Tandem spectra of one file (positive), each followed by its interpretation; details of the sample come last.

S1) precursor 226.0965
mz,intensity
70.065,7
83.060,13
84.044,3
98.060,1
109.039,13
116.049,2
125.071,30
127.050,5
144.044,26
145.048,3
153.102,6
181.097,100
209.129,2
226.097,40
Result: Composition C13H12N3O+; not identified further. This scan alone may not settle the call. RT 3.0 min.

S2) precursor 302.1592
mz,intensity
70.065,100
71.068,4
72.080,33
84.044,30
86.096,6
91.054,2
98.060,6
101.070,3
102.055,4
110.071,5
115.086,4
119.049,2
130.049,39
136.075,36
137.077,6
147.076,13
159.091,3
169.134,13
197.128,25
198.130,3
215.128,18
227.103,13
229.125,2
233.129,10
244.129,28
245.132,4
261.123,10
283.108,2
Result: Small ions: 86.096 C5H12N+, 72.080 C4H10N+, 70.065 C4H8N+. No confident formula. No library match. RT 2.9 min.

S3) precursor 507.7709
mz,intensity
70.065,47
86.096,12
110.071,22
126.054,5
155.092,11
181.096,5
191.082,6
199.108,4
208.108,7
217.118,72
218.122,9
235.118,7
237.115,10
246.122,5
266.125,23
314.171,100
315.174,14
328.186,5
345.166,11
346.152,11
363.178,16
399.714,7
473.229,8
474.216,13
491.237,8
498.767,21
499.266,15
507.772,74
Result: Small ions: 86.096 C5H12N+, 70.065 C4H8N+. No confident formula. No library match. RT 3.0 min.

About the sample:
Sample origin: Burkholderia
Instrument: impact
Sample metadata: strain: Burkholderia thailandensis E264; time: 48 h; extract: solid-phase extraction; medium: LB
Title: Burkholderia trimethoprim LB
Keywords: Burkholderia, Trimethoprim
